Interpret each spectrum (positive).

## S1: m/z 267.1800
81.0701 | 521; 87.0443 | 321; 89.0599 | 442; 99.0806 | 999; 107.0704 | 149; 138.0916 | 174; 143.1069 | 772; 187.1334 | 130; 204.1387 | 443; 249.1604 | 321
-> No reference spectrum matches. Ranked ion formulas (unconfirmed): C12H27O6+ (score 0.18, explains 63%). Fragments with one fitting formula: 138.0916 C8H12NO+, 107.0704 C4H11O3+, 89.0599 C4H9O2+. tR 3.8 min.

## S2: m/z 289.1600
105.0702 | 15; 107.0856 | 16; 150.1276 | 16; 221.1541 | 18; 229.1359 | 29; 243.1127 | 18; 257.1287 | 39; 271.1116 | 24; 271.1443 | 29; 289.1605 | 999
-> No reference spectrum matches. No confident formula. Fragments with one fitting formula: 107.0856 C8H11+, 105.0702 C8H9+. tR 3.8 min.

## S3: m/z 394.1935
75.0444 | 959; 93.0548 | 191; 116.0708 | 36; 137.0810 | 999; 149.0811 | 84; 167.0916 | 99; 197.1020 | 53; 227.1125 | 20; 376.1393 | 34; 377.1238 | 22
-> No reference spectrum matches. No confident formula. Fragments with one fitting formula: 149.0811 C6H13O4+, 137.0810 C5H13O4+, 93.0548 C3H9O3+, 75.0444 C3H7O2+. tR 3.8 min.

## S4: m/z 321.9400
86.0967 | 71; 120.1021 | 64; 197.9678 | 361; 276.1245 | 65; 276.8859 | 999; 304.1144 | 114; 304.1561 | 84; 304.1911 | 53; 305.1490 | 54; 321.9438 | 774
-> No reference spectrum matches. No confident formula. Fragments with one fitting formula: 120.1021 C5H14NO2+, 86.0967 C5H12N+. tR 3.8 min.

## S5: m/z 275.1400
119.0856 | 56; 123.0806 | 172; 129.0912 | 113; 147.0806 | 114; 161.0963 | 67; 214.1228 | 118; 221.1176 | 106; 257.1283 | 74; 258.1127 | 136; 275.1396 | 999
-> Composition C15H19N2O3+; not identified further. This scan alone may not settle the call. Estimated probability 0.94. tR 3.8 min.
Peak formulas, by exact mass: 275.1396 precursor; 258.1127 C15H16NO3+; 257.1283 C15H17N2O2+; 221.1176 C13H17O3+; 214.1228 C14H16NO+; 161.0963 C11H13O+; 147.0806 C10H11O+; 129.0912 C7H13O2+; 123.0806 C8H11O+; 119.0856 C9H11+

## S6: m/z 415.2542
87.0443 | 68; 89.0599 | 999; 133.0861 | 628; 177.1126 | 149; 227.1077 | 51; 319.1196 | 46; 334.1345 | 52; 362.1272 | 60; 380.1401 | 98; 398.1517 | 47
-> Likely Nonaethylene glycol, OCCOCCOCCOCCOCCOCCOCCOCCOCCO (C18H38O10, [M+H]+). Class: Organooxygen compounds. Estimated probability 0.85. tR 3.9 min.
Peak formulas, by exact mass: 227.1077 C15H15O2+; 177.1126 C8H17O4+ (piece *CCOCCOCCOCCO); 133.0861 C6H13O3+ (piece *CCOCCOCCO); 89.0599 C4H9O2+ (piece *CCOCCO); 87.0443 C4H7O2+
Chance of each structure for C18H38O10 [M+H]+: 0.85 Nonaethylene glycol, OCCOCCOCCOCCOCCOCCOCCOCCOCCO; 0.15 not listed

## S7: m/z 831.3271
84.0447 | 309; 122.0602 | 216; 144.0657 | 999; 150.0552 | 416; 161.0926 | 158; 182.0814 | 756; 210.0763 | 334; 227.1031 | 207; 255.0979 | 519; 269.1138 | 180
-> Ion formula probably C34H51N6O18+. Estimated probability 0.52. tR 3.9 min.
Peak formulas, by exact mass: 255.0979 C11H15N2O5+; 227.1031 C10H15N2O4+; 210.0763 C10H12NO4+; 182.0814 C9H12NO3+; 161.0926 C6H13N2O3+; 150.0552 C8H8NO2+; 144.0657 C6H10NO3+; 122.0602 C7H8NO+; 84.0447 C4H6NO+

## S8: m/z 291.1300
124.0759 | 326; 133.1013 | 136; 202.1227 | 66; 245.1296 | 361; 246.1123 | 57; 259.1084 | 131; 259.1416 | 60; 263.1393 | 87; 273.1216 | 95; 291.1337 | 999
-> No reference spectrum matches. No confident formula. Fragments with one fitting formula: 133.1013 C10H13+, 124.0759 C7H10NO+. tR 3.9 min.

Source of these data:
Source given for the study: environmental samples
MS platform: Q Exactive
Sample metadata: material: reef seawater dissolved organic matter (PPL extract); extract: solid-phase extraction (PPL); setting: coral reef, Moorea
Dataset: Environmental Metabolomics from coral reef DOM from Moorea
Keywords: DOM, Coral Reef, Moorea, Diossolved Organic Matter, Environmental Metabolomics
